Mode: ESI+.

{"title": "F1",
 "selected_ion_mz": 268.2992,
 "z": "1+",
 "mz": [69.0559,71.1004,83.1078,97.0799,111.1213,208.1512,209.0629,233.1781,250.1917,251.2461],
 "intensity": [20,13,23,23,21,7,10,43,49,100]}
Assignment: Ion formula probably C18H38N+. Much of the strong signal is not assigned to this ion. Retention time: 3919 s.

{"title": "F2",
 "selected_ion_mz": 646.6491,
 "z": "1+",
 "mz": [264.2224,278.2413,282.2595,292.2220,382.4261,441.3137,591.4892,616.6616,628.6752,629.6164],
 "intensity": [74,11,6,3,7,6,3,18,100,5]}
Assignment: Composition C43H84NO2+; not identified further. This scan alone may not settle the call. Much of the strong signal is not assigned to this ion. Retention time: 3988 s.

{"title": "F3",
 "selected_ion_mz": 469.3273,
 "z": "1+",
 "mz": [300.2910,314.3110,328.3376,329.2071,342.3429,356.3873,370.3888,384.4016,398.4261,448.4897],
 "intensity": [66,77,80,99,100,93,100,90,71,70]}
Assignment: Ion formula probably C28H46NaO4+. This ion alone may not settle the call. Retention time: 4001 s.

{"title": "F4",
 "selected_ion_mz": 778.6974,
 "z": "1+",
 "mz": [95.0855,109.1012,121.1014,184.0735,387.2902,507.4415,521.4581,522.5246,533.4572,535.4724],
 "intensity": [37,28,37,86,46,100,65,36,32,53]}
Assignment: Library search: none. Formula: undetermined. By mass alone: 121.1014 C9H13+, 109.1012 C8H13+, 95.0855 C7H11+. Retention time: 4115 s.

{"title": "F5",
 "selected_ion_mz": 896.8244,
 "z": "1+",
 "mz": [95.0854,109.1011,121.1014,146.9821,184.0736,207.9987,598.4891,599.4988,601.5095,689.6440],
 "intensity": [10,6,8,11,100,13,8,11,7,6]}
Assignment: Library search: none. Formula: undetermined. By mass alone: 121.1014 C9H13+, 109.1011 C8H13+, 95.0854 C7H11+. Retention time: 4126 s.

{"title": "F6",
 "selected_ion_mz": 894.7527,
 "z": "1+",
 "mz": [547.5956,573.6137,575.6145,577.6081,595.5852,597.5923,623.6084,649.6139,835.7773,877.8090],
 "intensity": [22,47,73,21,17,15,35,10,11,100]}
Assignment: Ion formula probably C57H100NO6+. Retention time: 4139 s.

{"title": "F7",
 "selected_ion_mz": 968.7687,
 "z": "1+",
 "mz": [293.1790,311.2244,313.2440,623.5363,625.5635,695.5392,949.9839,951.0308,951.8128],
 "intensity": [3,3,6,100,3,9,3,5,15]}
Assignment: Ion formula probably C63H102NO6+. This scan alone may not settle the call. Retention time: 4145 s.

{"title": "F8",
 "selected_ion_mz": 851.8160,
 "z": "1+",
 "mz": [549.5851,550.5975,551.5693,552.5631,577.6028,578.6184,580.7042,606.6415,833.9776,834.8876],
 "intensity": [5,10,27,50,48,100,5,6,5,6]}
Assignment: Ion formula probably C53H107N2O5+. This ion alone may not settle the call. Retention time: 4350 s.

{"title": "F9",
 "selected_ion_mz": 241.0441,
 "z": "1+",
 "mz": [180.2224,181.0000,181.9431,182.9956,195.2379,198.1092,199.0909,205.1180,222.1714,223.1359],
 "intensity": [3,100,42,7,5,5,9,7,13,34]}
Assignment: Likely inorganic or metal-containing ion. This scan alone may not settle the call. (p = 0.78). Retention time: 4630 s.

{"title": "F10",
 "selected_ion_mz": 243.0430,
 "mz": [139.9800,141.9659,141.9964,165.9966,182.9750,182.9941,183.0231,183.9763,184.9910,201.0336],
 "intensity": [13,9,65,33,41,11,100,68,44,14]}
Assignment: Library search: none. Formula: undetermined. Neutral losses: C2H2O to 201.0336, C2H4O2 to 183.0231. Retention time: 4672 s.

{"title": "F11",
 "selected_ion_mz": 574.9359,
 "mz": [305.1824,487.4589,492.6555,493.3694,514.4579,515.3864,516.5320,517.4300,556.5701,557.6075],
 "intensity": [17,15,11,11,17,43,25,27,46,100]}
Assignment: Likely inorganic or metal-containing ion. This scan alone may not settle the call. (p = 0.78). Retention time: 4886 s.

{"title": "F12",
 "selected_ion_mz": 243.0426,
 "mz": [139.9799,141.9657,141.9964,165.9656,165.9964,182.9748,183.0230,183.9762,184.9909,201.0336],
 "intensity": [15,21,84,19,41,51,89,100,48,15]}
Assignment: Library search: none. Formula: undetermined. Neutral losses: C2H2O to 201.0336, C2H4O2 to 183.0230. Retention time: 4959 s.

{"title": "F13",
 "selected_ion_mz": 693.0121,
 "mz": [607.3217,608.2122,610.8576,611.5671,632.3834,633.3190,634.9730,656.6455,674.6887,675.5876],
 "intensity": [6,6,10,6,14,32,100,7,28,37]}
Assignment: Likely inorganic or metal-containing ion. This scan alone may not settle the call. (p = 0.78). Retention time: 5005 s.

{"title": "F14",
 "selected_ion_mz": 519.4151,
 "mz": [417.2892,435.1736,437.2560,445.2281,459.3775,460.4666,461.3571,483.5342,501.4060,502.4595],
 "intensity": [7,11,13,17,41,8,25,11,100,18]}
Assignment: Ion formula probably C31H55N2O4+. Retention time: 5107 s.

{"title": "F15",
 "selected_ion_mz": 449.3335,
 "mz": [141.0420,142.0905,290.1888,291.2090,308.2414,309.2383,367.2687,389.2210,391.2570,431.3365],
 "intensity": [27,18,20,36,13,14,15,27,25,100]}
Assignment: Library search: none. Formula: undetermined. Retention time: 5225 s.

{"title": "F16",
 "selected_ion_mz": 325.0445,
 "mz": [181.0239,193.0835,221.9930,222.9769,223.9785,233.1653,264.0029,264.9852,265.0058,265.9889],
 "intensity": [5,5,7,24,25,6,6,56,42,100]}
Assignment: Reads as calcium adduct ion (CaC16H15NO2S+). (p = 0.63). Retention time: 5362 s.

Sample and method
Organism: Homo sapiens
MS platform: LTQ Orbitrap Velos
Preparation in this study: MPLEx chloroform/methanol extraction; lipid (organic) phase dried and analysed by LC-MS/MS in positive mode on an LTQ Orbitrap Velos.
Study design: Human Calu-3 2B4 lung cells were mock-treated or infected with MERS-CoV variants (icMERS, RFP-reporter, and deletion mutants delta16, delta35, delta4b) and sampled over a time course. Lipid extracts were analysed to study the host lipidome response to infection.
Material: Calu-3 2B4 cells
Method: lipidomics, positive mode
Treatment: MERS-CoV delta35 mutant infection
Time: 24 hours
Dataset: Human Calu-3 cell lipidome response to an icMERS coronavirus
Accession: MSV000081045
